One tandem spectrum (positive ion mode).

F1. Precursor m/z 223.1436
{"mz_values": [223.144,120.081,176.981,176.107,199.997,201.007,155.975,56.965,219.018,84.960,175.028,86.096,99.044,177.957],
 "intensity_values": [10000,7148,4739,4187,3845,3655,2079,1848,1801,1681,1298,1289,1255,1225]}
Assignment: Tentative composition C12H19N2O2+. A better scan would help confirm this. Eluted at 39 s.

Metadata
Sample origin: Homo sapiens
Mass spectrometer: Q Exactive
Study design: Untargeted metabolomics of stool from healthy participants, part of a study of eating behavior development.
Extract: ethanol-water (9:1)
Method: C18 RP-UHPLC, Q Exactive, positive mode
Material: stool
Clinical group: healthy
Dataset: SEED Group - Eating behavior development in infants
Keywords: Metabolomics
